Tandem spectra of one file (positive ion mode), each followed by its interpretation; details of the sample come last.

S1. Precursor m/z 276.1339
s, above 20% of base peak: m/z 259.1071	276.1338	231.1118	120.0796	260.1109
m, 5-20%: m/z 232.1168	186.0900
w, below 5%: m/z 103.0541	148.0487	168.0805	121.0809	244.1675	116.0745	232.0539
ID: Tentative composition C14H18N3O3+. (p = 0.54). Elutes at 1.7 min.
Peaks:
- m/z 276.1338 C14H18N3O3+ precursor
- m/z 259.1071 C14H15N2O3+ loss of NH3
- m/z 231.1118 C13H15N2O2+ loss of CH3NO
- m/z 186.0900 C12H12NO+ loss of C2H6N2O2
- m/z 148.0487 C7H6N3O+ loss of C7H12O2
- m/z 120.0796 C8H10N+ loss of C6H8N2O3
- m/z 103.0541 C8H7+ loss of C6H11N3O3
Ranked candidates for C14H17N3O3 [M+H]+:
- Cyclo(S-Phe-S-Gln), NC(=O)CCC1NC(=O)C(Cc2ccccc2)NC1=O 0.45
- none of these 0.55

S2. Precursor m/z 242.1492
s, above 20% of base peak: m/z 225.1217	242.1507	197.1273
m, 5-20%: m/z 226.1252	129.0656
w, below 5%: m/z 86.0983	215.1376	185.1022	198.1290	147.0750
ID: [M+H]+ of C11H19N3O3; probably CC(C)CC1NC(=O)C(CCC(N)=O)NC1=O or a near isomer. (p = 0.72). Elutes at 1.7 min.
Peaks:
- m/z 242.1507 C11H20N3O3+ precursor
- m/z 225.1217 C11H17N2O3+ loss of NH3
- m/z 197.1273 C10H17N2O2+ loss of CH3NO
- m/z 129.0656 C5H9N2O2+ loss of C6H11NO
Ranked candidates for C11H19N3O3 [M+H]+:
- CC(C)CC1NC(=O)C(CCC(N)=O)NC1=O 0.72
- none of these 0.28

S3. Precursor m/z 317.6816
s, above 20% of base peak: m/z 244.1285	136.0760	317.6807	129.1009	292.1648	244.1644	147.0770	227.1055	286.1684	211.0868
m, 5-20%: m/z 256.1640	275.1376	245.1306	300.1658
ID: Not annotated. Elutes at 1.9 min.

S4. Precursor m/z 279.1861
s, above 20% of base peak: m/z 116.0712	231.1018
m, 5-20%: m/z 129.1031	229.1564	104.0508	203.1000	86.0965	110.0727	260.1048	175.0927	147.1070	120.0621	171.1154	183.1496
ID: Fragments with one fitting formula: 116.0712 C5H10NO2+, 86.0965 C5H12N+. Elutes at 2.2 min.

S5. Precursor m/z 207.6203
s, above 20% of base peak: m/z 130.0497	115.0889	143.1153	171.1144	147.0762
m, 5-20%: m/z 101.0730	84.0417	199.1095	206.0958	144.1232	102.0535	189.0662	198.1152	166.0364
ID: Unknown. Elutes at 1.7 min.

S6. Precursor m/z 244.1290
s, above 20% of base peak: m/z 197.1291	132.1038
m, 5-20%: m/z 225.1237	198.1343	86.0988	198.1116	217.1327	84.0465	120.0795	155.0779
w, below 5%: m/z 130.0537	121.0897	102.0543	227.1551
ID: Tentative composition C10H18N3O4+. A better scan would help confirm this. Elutes at 2.3 min.

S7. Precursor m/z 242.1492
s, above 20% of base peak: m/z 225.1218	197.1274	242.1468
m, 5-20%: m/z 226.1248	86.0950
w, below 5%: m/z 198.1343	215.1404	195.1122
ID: [M+H]+ of C11H19N3O3; probably CC(C)CC1NC(=O)C(CCC(N)=O)NC1=O or a near isomer. Likely class: Carboxylic acids and derivatives. (p = 0.72). Elutes at 1.7 min.
Peaks:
- m/z 242.1468 C11H20N3O3+ precursor
- m/z 225.1218 C11H17N2O3+ loss of NH3
- m/z 197.1274 C10H17N2O2+ loss of CH3NO
- m/z 86.0950 C5H12N+ loss of C6H8N2O3
Ranked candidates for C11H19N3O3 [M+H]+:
- CC(C)CC1NC(=O)C(CCC(N)=O)NC1=O 0.72
- none of these 0.28

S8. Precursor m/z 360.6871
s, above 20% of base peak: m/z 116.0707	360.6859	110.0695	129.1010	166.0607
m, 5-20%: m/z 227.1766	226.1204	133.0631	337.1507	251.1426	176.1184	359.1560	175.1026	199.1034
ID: Fragments with one fitting formula: 116.0707 C5H10NO2+. Elutes at 1.7 min.

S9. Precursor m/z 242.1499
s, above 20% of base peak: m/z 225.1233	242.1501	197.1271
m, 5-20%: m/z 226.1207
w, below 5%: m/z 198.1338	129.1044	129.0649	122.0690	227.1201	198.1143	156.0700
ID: [M+H]+ of C11H19N3O3; probably CC(C)CC1NC(=O)C(CCC(N)=O)NC1=O or a near isomer. (p = 0.71). Elutes at 1.8 min.
Peaks:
- m/z 242.1501 C11H20N3O3+ precursor
- m/z 226.1207 C10H16N3O3+ loss of CH4
- m/z 225.1233 C11H17N2O3+ loss of NH3
- m/z 197.1271 C10H17N2O2+ loss of CH3NO
Ranked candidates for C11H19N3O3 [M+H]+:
- CC(C)CC1NC(=O)C(CCC(N)=O)NC1=O 0.71
- none of these 0.29

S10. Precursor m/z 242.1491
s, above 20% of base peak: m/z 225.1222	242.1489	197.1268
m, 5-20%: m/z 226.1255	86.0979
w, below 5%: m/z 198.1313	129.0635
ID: [M+H]+ of C11H19N3O3; probably CC(C)CC1NC(=O)C(CCC(N)=O)NC1=O or a near isomer. (p = 0.72). Elutes at 1.8 min.
Peaks:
- m/z 242.1489 C11H20N3O3+ precursor
- m/z 225.1222 C11H17N2O3+ loss of NH3
- m/z 197.1268 C10H17N2O2+ loss of CH3NO
- m/z 86.0979 C5H12N+ loss of C6H8N2O3
Ranked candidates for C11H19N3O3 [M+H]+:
- CC(C)CC1NC(=O)C(CCC(N)=O)NC1=O 0.72
- none of these 0.28

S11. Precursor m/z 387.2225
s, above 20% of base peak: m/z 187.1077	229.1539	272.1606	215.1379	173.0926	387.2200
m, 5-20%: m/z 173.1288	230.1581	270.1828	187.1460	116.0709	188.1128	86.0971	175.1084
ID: Ion C17H31N4O6+, likely [M+H]+ of C17H30N4O6; structure open. (p = 0.84). Elutes at 1.8 min.
Peaks:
- m/z 387.2200 C17H31N4O6+ precursor
- m/z 272.1606 C12H22N3O4+ loss of C5H9NO2
- m/z 270.1828 C13H24N3O3+ loss of C4H7NO3
- m/z 229.1539 C11H21N2O3+ loss of C6H10N2O3
- m/z 215.1379 C10H19N2O3+ loss of C7H12N2O3
- m/z 187.1077 C8H15N2O3+
- m/z 175.1084 C7H15N2O3+
- m/z 173.1288 C8H17N2O2+
- m/z 173.0926 C7H13N2O3+
- m/z 116.0709 C5H10NO2+
- m/z 86.0971 C5H12N+

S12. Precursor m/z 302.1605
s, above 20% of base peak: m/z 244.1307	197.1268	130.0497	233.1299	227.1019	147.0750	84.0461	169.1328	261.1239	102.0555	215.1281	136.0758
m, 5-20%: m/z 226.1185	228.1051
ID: Fragments with one fitting formula: 102.0555 C4H8NO2+, 84.0461 C4H6NO+. Often a marker: 84.0461 (glutamate or glutamine fragment); isomers are possible. Elutes at 2.2 min.

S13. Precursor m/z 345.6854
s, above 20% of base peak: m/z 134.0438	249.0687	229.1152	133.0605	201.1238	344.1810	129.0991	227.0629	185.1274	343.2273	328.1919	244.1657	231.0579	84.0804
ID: Fragments with one fitting formula: 84.0804 C5H10N+. Often a marker: 84.0804 (lysine or pipecolate immonium); isomers are possible. Elutes at 1.8 min.

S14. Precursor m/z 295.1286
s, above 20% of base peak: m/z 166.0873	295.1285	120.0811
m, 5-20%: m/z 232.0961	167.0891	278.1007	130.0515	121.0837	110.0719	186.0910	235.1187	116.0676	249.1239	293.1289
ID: Tentatively Glutamylphenylalanine, NC(CCC(=O)NC(Cc1ccccc1)C(=O)O)C(=O)O (C14H18N2O5, [M+H]+). Likely class: Carboxylic acids and derivatives. (p = 0.58). Elutes at 1.8 min.
Peaks:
- m/z 295.1285 C14H19N2O5+ precursor
- m/z 278.1007 C14H16NO5+ loss of NH3
- m/z 249.1239 C13H17N2O3+ loss of CH2O2
- m/z 232.0961 C13H14NO3+ loss of CH5NO2
- m/z 186.0910 C12H12NO+ loss of C2H7NO4
- m/z 166.0873 C9H12NO2+ loss of C5H7NO3
- m/z 130.0515 C5H8NO3+ loss of C9H11NO2
- m/z 120.0811 C8H10N+ loss of C6H9NO5
Ranked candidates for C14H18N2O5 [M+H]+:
- Glutamylphenylalanine, NC(CCC(=O)NC(Cc1ccccc1)C(=O)O)C(=O)O 0.58
- none of these 0.42

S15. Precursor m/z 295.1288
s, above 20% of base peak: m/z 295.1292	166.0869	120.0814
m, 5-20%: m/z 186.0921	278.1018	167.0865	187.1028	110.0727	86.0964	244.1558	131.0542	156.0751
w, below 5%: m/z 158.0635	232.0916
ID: Tentatively Glutamylphenylalanine, NC(CCC(=O)NC(Cc1ccccc1)C(=O)O)C(=O)O (C14H18N2O5, [M+H]+). Likely class: Carboxylic acids and derivatives. (p = 0.58). Elutes at 1.8 min.
Peaks:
- m/z 295.1292 C14H19N2O5+ precursor
- m/z 278.1018 C14H16NO5+ loss of NH3
- m/z 186.0921 C12H12NO+ loss of C2H7NO4
- m/z 167.0865 C13H11+ loss of CH8N2O5
- m/z 166.0869 C9H12NO2+ loss of C5H7NO3
- m/z 120.0814 C8H10N+ loss of C6H9NO5
- m/z 86.0964 C5H12N+
Ranked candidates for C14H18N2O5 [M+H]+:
- Glutamylphenylalanine, NC(CCC(=O)NC(Cc1ccccc1)C(=O)O)C(=O)O 0.58
- none of these 0.42

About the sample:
Species: Staphylococcus epidermidis
Acquired on: maXis
Material: bacterial culture supernatant extract
Medium: Tryptic Soy Broth
Setting: healthy human skin isolate
Extract: methanol
Study: Staphylococcus healthy skin isolates
Accession: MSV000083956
